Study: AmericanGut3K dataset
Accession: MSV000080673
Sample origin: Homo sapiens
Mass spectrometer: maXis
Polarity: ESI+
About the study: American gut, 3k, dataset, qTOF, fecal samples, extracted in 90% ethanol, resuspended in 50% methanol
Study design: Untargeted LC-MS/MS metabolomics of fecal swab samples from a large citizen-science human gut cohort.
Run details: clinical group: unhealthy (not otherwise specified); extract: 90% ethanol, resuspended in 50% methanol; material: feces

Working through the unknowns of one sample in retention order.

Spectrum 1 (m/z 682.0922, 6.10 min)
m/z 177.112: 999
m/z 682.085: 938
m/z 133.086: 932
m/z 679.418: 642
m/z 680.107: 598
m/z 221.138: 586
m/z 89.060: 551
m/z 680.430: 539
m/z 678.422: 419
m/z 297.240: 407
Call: By mass alone: 89.060 C4H9O2+. Commonly read as 89.060 (polyethylene glycol unit), though other structures fit.

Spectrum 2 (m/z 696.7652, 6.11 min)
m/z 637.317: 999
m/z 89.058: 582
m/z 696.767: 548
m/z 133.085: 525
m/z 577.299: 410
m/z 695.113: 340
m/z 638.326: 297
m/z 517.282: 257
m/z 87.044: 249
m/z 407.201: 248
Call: By mass alone: 87.044 C4H7O2+.

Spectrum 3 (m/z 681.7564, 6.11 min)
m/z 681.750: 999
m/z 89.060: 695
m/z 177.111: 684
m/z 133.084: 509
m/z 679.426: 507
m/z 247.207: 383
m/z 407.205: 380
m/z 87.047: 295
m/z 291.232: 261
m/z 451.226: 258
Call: By mass alone: 89.060 C4H9O2+. Commonly read as 89.060 (polyethylene glycol unit), though other structures fit.
